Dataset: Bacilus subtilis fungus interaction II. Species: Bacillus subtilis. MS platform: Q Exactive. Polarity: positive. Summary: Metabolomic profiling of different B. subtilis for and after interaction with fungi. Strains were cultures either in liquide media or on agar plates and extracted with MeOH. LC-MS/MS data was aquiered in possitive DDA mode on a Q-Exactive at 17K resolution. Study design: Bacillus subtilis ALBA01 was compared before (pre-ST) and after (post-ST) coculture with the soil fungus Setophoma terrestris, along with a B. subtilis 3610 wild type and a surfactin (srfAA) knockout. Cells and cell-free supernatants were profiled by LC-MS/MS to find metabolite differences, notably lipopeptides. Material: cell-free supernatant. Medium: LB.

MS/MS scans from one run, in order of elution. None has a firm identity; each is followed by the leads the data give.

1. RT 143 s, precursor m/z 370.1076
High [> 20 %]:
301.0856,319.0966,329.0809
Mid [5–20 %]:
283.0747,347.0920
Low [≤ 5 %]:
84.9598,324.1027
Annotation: No formula scored well. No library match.

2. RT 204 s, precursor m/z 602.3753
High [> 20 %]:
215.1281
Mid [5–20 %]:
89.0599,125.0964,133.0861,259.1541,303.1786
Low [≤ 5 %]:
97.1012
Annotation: No formula scored well. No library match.

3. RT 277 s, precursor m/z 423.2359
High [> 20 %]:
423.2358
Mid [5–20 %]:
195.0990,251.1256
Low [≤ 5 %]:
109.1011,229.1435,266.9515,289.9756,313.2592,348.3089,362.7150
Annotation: No formula scored well. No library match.

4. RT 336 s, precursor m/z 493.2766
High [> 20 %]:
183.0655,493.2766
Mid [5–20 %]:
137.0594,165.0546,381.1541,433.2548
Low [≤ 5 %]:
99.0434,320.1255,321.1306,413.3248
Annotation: No formula scored well. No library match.

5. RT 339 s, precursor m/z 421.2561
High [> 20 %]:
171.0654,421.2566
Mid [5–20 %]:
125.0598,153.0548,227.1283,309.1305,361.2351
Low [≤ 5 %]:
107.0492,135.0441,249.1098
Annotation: No formula scored well. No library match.

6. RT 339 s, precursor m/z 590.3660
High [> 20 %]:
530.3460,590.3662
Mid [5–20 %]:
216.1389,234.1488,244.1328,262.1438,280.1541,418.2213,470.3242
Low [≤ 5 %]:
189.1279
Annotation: No formula scored well. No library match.

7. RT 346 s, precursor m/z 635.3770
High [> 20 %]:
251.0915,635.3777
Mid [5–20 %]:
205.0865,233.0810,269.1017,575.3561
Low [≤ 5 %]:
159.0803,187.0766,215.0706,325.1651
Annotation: No formula scored well. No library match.

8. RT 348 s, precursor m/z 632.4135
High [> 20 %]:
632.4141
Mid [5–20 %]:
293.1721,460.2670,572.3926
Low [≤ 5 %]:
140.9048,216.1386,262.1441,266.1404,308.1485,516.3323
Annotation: No formula scored well. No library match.

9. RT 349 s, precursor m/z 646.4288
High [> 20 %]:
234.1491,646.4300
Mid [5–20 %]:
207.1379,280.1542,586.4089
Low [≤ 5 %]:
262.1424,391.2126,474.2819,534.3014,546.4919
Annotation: No formula scored well. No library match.

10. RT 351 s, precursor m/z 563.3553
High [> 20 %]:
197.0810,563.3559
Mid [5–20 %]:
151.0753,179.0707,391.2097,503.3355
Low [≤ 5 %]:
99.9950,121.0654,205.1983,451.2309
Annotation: No formula scored well. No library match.

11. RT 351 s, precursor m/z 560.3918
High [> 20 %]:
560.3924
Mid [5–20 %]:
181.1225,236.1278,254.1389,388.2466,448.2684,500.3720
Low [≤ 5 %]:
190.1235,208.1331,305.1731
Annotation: No formula scored well. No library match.

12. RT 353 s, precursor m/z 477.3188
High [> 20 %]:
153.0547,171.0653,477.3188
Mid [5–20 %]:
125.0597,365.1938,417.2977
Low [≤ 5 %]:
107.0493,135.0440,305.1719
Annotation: No formula scored well. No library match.

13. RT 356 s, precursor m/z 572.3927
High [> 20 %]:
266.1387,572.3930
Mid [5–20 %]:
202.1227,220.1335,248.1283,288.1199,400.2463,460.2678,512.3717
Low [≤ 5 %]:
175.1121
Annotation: No formula scored well. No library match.

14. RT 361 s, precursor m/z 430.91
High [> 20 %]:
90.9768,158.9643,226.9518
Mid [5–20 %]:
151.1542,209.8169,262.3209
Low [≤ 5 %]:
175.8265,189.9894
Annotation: Likely inorganic or metal-containing ion.

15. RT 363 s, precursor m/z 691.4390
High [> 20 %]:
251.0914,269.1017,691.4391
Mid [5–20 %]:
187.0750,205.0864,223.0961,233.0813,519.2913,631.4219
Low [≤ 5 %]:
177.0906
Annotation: No formula scored well. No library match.

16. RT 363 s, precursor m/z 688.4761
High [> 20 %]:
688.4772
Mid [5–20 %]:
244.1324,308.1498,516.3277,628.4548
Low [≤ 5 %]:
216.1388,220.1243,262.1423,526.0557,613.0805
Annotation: Tentatively the lipid PE 30:0 (C35H70NO8P, [M+Na]+). What was isolated is the M+2 isotope of that ion.

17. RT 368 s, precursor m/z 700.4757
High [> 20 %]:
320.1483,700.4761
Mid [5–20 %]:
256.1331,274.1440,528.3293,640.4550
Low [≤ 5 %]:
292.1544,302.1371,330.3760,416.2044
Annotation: No formula scored well. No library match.

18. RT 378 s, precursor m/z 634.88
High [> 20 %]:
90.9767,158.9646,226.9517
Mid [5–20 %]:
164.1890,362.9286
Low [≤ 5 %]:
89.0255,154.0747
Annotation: Likely inorganic or metal-containing ion.

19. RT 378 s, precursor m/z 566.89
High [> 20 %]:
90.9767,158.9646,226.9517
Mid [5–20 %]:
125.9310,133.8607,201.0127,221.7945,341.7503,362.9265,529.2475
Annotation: Likely inorganic or metal-containing ion.

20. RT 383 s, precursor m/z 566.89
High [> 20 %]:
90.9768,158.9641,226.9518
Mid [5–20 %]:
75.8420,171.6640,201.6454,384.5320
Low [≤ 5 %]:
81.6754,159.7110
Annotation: Likely inorganic or metal-containing ion.

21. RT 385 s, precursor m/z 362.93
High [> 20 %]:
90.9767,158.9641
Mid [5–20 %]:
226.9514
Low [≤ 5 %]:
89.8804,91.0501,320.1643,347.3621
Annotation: Likely salt cluster ion: C2H9O10SNa6+.

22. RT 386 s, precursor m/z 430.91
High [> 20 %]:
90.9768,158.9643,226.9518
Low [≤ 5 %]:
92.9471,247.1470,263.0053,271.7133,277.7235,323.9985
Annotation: Likely inorganic or metal-containing ion.

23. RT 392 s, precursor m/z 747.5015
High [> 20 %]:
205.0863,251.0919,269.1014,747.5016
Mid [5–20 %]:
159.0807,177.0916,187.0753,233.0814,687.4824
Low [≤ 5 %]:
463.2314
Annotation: No formula scored well. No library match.

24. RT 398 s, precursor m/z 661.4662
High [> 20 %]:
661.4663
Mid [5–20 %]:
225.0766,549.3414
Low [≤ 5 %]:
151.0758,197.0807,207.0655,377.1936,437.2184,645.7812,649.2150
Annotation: No formula scored well. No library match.

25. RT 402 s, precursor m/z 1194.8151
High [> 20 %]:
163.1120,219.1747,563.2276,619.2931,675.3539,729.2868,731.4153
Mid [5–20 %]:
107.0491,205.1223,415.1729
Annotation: No formula scored well. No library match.

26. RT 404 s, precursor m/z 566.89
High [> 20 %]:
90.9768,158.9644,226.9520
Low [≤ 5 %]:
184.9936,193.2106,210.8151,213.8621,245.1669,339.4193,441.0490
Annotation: Likely inorganic or metal-containing ion.

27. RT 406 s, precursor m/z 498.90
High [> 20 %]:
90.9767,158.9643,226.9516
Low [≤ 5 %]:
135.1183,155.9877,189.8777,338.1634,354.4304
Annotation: Likely salt cluster ion: C7H3O10F6Na6+.

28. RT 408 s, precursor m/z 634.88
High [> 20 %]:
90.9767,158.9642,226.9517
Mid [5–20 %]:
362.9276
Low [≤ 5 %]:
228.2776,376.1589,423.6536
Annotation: Likely inorganic or metal-containing ion.

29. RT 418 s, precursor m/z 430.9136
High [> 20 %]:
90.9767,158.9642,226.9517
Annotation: Likely salt cluster ion: C6H6O12Na7+.

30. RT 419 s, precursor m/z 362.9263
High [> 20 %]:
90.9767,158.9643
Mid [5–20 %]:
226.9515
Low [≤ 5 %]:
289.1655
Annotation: Likely salt cluster ion: C5H5O10Na6+.

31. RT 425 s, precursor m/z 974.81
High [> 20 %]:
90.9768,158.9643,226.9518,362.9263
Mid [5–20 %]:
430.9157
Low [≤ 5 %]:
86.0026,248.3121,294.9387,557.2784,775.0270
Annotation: Likely salt cluster ion: C14H10O24F6Na13+.

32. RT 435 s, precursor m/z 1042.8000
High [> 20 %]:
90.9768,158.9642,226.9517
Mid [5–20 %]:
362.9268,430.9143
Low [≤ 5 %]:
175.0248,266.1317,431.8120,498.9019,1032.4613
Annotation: Likely salt cluster ion: C15H11O26F6Na14+.

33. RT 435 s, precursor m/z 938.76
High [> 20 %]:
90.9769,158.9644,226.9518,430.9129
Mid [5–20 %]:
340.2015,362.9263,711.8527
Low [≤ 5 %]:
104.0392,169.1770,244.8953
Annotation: Likely salt cluster ion: C11H15O24Cl2Na13K+.

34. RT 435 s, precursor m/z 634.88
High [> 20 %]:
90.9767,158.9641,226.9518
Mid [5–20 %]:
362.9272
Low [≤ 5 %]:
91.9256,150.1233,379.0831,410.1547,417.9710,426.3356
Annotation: Likely inorganic or metal-containing ion.
